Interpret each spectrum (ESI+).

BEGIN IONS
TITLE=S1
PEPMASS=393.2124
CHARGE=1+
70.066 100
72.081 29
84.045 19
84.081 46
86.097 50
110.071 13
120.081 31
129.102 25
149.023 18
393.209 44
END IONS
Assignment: Best ion formula, uncertain: C19H29N4O5+. A better scan would help confirm this. Estimated probability 0.67. RT 2.2 min.
Annotated peaks: m/z 149.023 C8H5O3+; m/z 129.102 C6H13N2O+; m/z 120.081 C8H10N+; m/z 110.071 C5H8N3+; m/z 86.097 C5H12N+; m/z 84.081 C5H10N+; m/z 84.045 C4H6NO+; m/z 72.081 C4H10N+; m/z 70.066 C4H8N+

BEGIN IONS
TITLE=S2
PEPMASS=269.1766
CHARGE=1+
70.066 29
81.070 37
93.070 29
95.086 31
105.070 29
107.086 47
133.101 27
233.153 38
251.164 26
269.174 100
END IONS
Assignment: Fragments with one fitting formula: 133.101 C10H13+, 107.086 C8H11+, 105.070 C8H9+, 95.086 C7H11+, 93.070 C7H9+, 81.070 C6H9+, 70.066 C4H8N+. Commonly read as 70.066 (proline immonium), though other structures fit. Formula: undetermined. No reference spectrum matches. RT 2.3 min.

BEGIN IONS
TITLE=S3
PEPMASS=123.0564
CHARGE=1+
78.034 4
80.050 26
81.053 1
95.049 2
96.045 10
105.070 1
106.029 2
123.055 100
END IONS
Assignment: Neutral losses: HCN to 96.045, HNCO to 80.050, CH3NO to 78.034. Fragments with one fitting formula: 96.045 C5H6NO+, 95.049 C6H7O+, 80.050 C5H6N+, 78.034 C5H4N+. Formula: undetermined. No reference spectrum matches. RT 2.3 min.

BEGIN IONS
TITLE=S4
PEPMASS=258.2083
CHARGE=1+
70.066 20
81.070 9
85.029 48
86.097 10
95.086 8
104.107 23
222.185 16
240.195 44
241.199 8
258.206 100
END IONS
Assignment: Best ion formula, uncertain: C14H28NO3+. Estimated probability 0.80. RT 2.3 min.
Annotated peaks: m/z 258.206 precursor; m/z 240.195 C14H26NO2+; m/z 222.185 C14H24NO+; m/z 104.107 C5H14NO+; m/z 95.086 C7H11+; m/z 86.097 C5H12N+; m/z 85.029 C4H5O2+; m/z 81.070 C6H9+; m/z 70.066 C4H8N+

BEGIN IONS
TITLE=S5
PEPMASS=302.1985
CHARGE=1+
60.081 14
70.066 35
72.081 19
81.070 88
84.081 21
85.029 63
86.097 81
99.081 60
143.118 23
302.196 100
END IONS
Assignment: Ion C15H28NO5+, likely [M+H]+ of C15H27NO5; structure open. Estimated probability 0.75. RT 2.3 min.
Annotated peaks: m/z 302.196 precursor; m/z 99.081 C6H11O+; m/z 86.097 C5H12N+; m/z 85.029 C4H5O2+; m/z 84.081 C5H10N+; m/z 81.070 C6H9+; m/z 72.081 C4H10N+; m/z 70.066 C4H8N+; m/z 60.081 C3H10N+
Ranked candidates for C15H27NO5 [M+H]+: CC1CCCC(CC(=O)OC(CC(=O)[O-])C[N+](C)(C)C)O1 (in silico), p=0.12; other, p=0.88

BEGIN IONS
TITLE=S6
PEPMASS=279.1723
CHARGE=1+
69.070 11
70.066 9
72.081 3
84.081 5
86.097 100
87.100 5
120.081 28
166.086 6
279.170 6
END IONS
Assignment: Tentatively H-Leu-Phe-OH, CC(C)CC(N)C(=O)NC(Cc1ccccc1)C(=O)O or a related isomer (C15H22N2O3, [M+H]+). Class: Carboxylic acids and derivatives. Estimated probability 0.67. RT 2.3 min.
Annotated peaks: m/z 279.170 precursor; m/z 166.086 C9H12NO2+; m/z 120.081 C8H10N+; m/z 86.097 C5H12N+; m/z 84.081 C5H10N+; m/z 70.066 C4H8N+; m/z 69.070 C5H9+
Ranked candidates for C15H22N2O3 [M+H]+: H-Leu-Phe-OH, CC(C)CC(N)C(=O)NC(Cc1ccccc1)C(=O)O, p=0.30; Phenylalanylisoleucine, CCC(C)C(NC(=O)C(N)Cc1ccccc1)C(=O)O, p=0.11; H-Ile-Phe, CCC(C)C(N)C(=O)NC(Cc1ccccc1)C(=O)O, p=0.08; H-Phe-Leu-OH, CC(C)CC(NC(=O)C(N)Cc1ccccc1)C(=O)O, p=0.03; other, p=0.48

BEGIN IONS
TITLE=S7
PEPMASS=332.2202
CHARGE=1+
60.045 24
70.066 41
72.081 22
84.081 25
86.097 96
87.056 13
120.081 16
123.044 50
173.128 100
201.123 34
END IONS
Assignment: Ion C15H30N3O5+, likely [M+H]+ of C15H29N3O5; structure open. Class: Carboxylic acids and derivatives. Estimated probability 0.99. RT 2.3 min.
Annotated peaks: m/z 201.123 C9H17N2O3+; m/z 173.128 C8H17N2O2+; m/z 123.044 C7H7O2+; m/z 120.081 C8H10N+; m/z 87.056 C3H7N2O+; m/z 86.097 C5H12N+; m/z 84.081 C5H10N+; m/z 72.081 C4H10N+; m/z 70.066 C4H8N+; m/z 60.045 C2H6NO+
Ranked candidates for C15H29N3O5 [M+H]+: Ser-Ile-Ile, CCC(C)C(NC(=O)C(NC(=O)C(N)CO)C(C)CC)C(=O)O, p=0.06; Ser-Leu-Leu, CC(C)CC(NC(=O)C(CC(C)C)NC(=O)C(N)CO)C(=O)O, p=0.05; Ser-Leu-Ile, CCC(C)C(NC(=O)C(CC(C)C)NC(=O)C(N)CO)C(=O)O, p=0.04; other, p=0.85

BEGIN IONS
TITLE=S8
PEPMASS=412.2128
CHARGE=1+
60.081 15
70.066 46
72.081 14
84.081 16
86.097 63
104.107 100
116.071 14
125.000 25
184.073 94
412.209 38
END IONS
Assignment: Fragments with one fitting formula: 116.071 C5H10NO2+, 104.107 C5H14NO+, 86.097 C5H12N+, 84.081 C5H10N+, 72.081 C4H10N+, 70.066 C4H8N+, 60.081 C3H10N+. Commonly read as 104.107 (choline), 84.081 (lysine or pipecolate immonium), 70.066 (proline immonium), though other structures fit. Formula: undetermined. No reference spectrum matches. RT 2.3 min.

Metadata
Source: Mus musculus
Acquired on: Q Exactive Plus
Health: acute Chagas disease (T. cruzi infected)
Material: large intestine tissue
Intestine segment position: B
Time: 10 days of treatment
Treatment: vehicle
Dataset: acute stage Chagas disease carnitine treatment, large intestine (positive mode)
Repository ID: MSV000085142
